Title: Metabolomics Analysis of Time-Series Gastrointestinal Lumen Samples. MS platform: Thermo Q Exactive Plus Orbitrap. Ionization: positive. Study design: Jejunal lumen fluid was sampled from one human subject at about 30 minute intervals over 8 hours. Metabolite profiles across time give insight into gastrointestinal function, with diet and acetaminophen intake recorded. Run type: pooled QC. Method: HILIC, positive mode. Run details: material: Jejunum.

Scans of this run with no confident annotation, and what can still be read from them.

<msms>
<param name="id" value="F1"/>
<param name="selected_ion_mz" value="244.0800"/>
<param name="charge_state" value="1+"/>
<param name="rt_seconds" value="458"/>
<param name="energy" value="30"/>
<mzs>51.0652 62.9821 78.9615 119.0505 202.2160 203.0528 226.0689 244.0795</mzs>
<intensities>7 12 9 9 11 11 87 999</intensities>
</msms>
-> C8H15NNaO6+; most likely C8H15NO6 as [M+Na]+. No structure assigned. This scan alone may not settle the call.
Fragment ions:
244.0795 C8H15NNaO6+ (precursor)
226.0689 C8H13NNaO5+ (loss of H2O)
203.0528 C6H12NaO6+ (loss of C2H3N)

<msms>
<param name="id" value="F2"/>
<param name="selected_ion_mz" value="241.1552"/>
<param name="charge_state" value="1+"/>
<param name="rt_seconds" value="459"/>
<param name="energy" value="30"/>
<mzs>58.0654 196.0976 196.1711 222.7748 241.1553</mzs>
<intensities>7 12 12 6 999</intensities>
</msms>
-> C12H21N2O3+; most likely C12H20N2O3 as [M+H]+. No structure assigned. This scan alone may not settle the call.
Fragment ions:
241.1553 C12H21N2O3+ (precursor)
196.0976 C10H14NO3+ (loss of C2H7N)
58.0654 C3H8N+ (loss of C9H13NO3)

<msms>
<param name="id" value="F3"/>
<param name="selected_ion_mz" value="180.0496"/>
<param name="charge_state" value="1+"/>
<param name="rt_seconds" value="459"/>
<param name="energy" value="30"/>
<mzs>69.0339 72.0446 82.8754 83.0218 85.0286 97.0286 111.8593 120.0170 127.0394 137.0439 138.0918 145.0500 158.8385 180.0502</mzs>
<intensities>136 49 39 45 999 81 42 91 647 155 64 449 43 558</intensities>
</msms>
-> Neutral losses: HNCO to 137.0439. Fragments with one fitting formula: 127.0394 C6H7O3+, 69.0339 C4H5O+.

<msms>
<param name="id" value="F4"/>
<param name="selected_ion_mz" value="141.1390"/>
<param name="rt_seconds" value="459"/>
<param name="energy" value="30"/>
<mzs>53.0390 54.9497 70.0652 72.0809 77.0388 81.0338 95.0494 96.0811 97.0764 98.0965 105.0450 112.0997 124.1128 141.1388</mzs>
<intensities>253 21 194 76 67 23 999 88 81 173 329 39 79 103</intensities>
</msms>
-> C8H17N2+; most likely C8H16N2 as [M+H]+. No structure assigned. Some main peaks are unassigned, so the spectrum may be mixed. The spectrum may be mixed.

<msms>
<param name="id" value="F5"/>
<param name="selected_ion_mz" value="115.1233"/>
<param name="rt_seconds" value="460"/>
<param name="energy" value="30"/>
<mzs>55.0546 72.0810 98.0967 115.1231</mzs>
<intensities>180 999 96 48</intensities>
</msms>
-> C6H15N2+; most likely C6H14N2 as [M+H]+. No structure assigned.
Fragment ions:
115.1231 C6H15N2+ (precursor)
98.0967 C6H12N+ (loss of NH3)
72.0810 C4H10N+ (loss of C2H5N)
55.0546 C4H7+ (loss of C2H8N2)
Structure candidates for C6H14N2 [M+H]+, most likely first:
2,4,5-trimethylimidazolidine, CC1NC(C)C(C)N1 0.04
2-methyl-1,3-diazepane, CC1NCCCCN1 0.04
N'-ethenylbutane-1,4-diamine, C=CNCCCCN 0.04
2-(aziridin-1-yl)-2-methylpropan-1-amine, CC(C)(CN)N1CC1 0.03
other 0.85

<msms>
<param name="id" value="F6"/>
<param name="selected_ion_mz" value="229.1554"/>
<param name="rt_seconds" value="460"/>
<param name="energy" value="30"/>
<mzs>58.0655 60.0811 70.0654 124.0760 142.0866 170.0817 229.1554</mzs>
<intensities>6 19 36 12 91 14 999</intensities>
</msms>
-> [M]+ of C11H21N2O3, probably Tmap, CC(C(=O)N1CCCC1C(=O)[O-])[N+](C)(C)C.
Fragment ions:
229.1554 C11H21N2O3+ (precursor)
170.0817 C8H12NO3+ (loss of C3H9N)
142.0866 C7H12NO2+ (loss of C4H9NO)
124.0760 C7H10NO+ (loss of C4H11NO2)
70.0654 C4H8N+ pyrrolinium (proline/pyrrolidine immonium)
60.0811 C3H10N+ protonated trimethylamine
58.0655 C3H8N+ (loss of C8H13NO3)
Structure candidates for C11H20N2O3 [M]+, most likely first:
Tmap, CC(C(=O)N1CCCC1C(=O)[O-])[N+](C)(C)C 0.71
other 0.29

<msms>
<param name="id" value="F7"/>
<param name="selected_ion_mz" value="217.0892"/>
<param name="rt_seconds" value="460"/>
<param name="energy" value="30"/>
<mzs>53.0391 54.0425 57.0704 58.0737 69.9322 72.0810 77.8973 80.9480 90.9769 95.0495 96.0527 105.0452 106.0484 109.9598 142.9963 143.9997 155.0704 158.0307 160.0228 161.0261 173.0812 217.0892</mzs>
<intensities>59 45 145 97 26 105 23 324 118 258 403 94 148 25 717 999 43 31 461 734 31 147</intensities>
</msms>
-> Neutral losses: C4H8 to 161.0261. Fragments with one fitting formula: 95.0495 C6H7O+, 57.0704 C4H9+, 53.0391 C4H5+.

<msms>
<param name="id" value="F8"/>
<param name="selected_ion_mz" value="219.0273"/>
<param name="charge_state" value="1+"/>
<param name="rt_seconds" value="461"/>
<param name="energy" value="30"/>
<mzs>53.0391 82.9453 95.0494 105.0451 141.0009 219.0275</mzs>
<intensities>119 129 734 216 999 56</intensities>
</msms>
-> Fragments with one fitting formula: 95.0494 C6H7O+, 53.0391 C4H5+.

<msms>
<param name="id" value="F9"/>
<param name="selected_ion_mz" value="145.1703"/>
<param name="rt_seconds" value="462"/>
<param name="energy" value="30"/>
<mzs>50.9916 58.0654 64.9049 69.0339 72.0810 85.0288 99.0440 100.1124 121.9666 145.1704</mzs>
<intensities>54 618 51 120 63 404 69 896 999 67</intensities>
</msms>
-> C8H21N2+; most likely C8H20N2 as [M+H]+. No structure assigned. Some main peaks are unassigned, so the spectrum may be mixed.

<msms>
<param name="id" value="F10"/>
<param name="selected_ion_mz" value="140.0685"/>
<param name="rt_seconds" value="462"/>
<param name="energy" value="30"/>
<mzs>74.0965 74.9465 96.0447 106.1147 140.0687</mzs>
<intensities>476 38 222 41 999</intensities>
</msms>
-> Ion formula C5H11NNaO2+; adduct and structure open. Another ion of the same compound would help confirm this.

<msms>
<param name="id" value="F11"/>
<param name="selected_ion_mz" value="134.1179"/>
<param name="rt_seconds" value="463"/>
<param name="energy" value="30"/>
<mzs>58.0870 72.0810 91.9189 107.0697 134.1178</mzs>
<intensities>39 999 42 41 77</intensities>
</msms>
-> C6H16NO2+; most likely C6H15NO2 as [M+H]+. No structure assigned.
Fragment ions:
134.1178 C6H16NO2+ (precursor)
72.0810 C4H10N+ (loss of C2H6O2)
Structure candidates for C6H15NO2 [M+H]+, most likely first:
2-(2-(Dimethylamino)ethoxy)ethanol, CN(C)CCOCCO 0.12
other 0.88

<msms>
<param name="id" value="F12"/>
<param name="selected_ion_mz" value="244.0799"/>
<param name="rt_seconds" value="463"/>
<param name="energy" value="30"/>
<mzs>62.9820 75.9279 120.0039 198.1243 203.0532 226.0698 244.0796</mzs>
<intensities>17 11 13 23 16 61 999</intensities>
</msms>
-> C8H15NNaO6+; most likely C8H15NO6 as [M+Na]+. No structure assigned. This scan alone may not settle the call.
Fragment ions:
244.0796 C8H15NNaO6+ (precursor)
226.0698 C8H13NNaO5+ (loss of H2O)
203.0532 C6H12NaO6+ (loss of C2H3N)

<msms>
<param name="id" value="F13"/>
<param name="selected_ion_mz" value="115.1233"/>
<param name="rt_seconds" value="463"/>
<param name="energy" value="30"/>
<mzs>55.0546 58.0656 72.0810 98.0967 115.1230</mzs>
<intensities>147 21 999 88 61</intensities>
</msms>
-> C6H15N2+; most likely C6H14N2 as [M+H]+. No structure assigned.
Fragment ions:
115.1230 C6H15N2+ (precursor)
98.0967 C6H12N+ (loss of NH3)
72.0810 C4H10N+ (loss of C2H5N)
55.0546 C4H7+ (loss of C2H8N2)
Structure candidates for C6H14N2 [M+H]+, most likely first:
2,4,5-trimethylimidazolidine, CC1NC(C)C(C)N1 0.04
2-methyl-1,3-diazepane, CC1NCCCCN1 0.04
N'-ethenylbutane-1,4-diamine, C=CNCCCCN 0.04
2-(aziridin-1-yl)-2-methylpropan-1-amine, CC(C)(CN)N1CC1 0.03
other 0.85

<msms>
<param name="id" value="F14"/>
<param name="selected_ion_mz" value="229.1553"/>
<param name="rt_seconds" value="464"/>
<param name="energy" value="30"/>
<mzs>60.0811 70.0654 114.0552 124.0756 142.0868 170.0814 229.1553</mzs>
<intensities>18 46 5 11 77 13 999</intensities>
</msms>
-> [M]+ of C11H21N2O3, probably Tmap, CC(C(=O)N1CCCC1C(=O)[O-])[N+](C)(C)C. Class: Carboxylic acids and derivatives.
Fragment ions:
229.1553 C11H21N2O3+ (precursor)
170.0814 C8H12NO3+ (loss of C3H9N)
142.0868 C7H12NO2+ (loss of C4H9NO)
124.0756 C7H10NO+ (loss of C4H11NO2)
114.0552 C5H8NO2+ (loss of C6H13NO)
70.0654 C4H8N+ pyrrolinium (proline/pyrrolidine immonium)
60.0811 C3H10N+ protonated trimethylamine
Structure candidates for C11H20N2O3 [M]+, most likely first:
Tmap, CC(C(=O)N1CCCC1C(=O)[O-])[N+](C)(C)C 0.71
other 0.29

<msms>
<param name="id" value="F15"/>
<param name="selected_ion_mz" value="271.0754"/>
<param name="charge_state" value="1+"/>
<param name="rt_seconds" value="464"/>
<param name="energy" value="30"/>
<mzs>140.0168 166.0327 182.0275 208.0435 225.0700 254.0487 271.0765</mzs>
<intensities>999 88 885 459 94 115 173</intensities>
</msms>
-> [M+H]+ of C11H14N2O4S, probably 3-(Cystein-S-yl)paracetamol, CC(=O)Nc1ccc(O)c(SCC(N)C(=O)O)c1. Class: Carboxylic acids and derivatives.
Fragment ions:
271.0765 C11H15N2O4S+ (precursor)
254.0487 C11H12NO4S+ (loss of NH3)
225.0700 C10H13N2O2S+ (loss of CH2O2)
208.0435 C10H10NO2S+ (loss of CH5NO2)
182.0275 C8H8NO2S+ (loss of C3H7NO2)
166.0327 C8H8NOS+ (loss of C3H7NO3)
140.0168 C6H6NOS+ (loss of C5H9NO3)
Structure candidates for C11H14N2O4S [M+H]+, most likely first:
3-(Cystein-S-yl)paracetamol, CC(=O)Nc1ccc(O)c(SCC(N)C(=O)O)c1 0.74
CC(=O)Nc1ccc(O)cc1SCC(N)C(=O)O 0.04
other 0.22

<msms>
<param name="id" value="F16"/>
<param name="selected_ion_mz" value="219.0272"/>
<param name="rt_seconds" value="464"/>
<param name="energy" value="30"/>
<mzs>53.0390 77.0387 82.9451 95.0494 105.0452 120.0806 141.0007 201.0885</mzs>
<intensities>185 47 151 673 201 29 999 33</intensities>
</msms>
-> Fragments with one fitting formula: 95.0494 C6H7O+, 53.0390 C4H5+.

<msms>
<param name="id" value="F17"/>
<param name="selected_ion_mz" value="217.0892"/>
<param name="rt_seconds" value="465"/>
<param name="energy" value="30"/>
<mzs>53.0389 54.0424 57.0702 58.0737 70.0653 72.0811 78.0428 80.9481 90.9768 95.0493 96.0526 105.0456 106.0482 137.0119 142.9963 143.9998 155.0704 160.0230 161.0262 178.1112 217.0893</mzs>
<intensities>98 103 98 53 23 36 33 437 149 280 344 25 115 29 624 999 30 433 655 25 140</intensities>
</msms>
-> Neutral losses: C4H8 to 161.0262. Fragments with one fitting formula: 95.0493 C6H7O+, 57.0702 C4H9+, 53.0389 C4H5+.

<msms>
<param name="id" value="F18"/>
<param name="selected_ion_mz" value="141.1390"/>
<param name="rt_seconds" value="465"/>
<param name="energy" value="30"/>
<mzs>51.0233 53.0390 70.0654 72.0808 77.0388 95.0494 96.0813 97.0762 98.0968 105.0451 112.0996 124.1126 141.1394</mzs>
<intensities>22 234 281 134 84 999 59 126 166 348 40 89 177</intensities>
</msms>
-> C8H17N2+; most likely C8H16N2 as [M+H]+. No structure assigned. Some main peaks are unassigned, so the spectrum may be mixed. The spectrum may be mixed.

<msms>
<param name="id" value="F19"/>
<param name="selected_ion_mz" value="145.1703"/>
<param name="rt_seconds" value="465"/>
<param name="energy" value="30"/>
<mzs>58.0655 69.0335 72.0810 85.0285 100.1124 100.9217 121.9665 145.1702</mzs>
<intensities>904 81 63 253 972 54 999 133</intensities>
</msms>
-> C8H21N2+; most likely C8H20N2 as [M+H]+. No structure assigned. Class: Organonitrogen compounds.
Fragment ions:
145.1702 C8H21N2+ (precursor)
100.1124 C6H14N+ (loss of C2H7N)
72.0810 C4H10N+ (loss of C4H11N)
58.0655 C3H8N+ (loss of C5H13N)
Structure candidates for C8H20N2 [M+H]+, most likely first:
1-N,1-N,3-N,3-N-tetramethylbutane-1,3-diamine, CC(CCN(C)C)N(C)C 0.12
1-N,3-N-diethylbutane-1,3-diamine, CCNCCC(C)NCC 0.03
other 0.85

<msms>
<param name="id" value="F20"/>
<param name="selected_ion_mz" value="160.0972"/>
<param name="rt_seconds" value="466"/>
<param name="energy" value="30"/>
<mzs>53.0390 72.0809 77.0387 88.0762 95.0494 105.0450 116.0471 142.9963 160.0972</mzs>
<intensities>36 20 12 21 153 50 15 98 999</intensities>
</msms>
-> Tentative composition C7H14NO3+.
Fragment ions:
160.0972 C7H14NO3+ (precursor)
95.0494 C6H7O+ (loss of CH7NO2)
88.0762 C4H10NO+ (loss of C3H4O2)
77.0387 C6H5+ (loss of CH9NO3)
72.0809 C4H10N+ (loss of C3H4O3)
53.0390 C4H5+ (loss of C3H9NO3)

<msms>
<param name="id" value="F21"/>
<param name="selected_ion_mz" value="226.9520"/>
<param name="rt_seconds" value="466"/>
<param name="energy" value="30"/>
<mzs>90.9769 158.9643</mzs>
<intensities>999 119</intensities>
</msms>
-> Probably not a sample metabolite as such: salt cluster ion, C3H3O6Na4+.

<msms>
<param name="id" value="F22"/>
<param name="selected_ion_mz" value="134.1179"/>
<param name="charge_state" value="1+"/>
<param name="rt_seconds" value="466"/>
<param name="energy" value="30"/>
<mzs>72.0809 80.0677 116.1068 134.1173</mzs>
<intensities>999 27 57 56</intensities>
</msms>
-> C6H16NO2+; most likely C6H15NO2 as [M+H]+. No structure assigned.
Fragment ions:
134.1173 C6H16NO2+ (precursor)
116.1068 C6H14NO+ (loss of H2O)
72.0809 C4H10N+ (loss of C2H6O2)
Structure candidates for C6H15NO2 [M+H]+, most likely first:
2-(2-(Dimethylamino)ethoxy)ethanol, CN(C)CCOCCO 0.12
1-[ethyl(2-hydroxyethyl)amino]ethanol, CCN(CCO)C(C)O 0.04
2-(3-amino-2-methylpropoxy)ethanol, CC(CN)COCCO 0.03
other 0.81
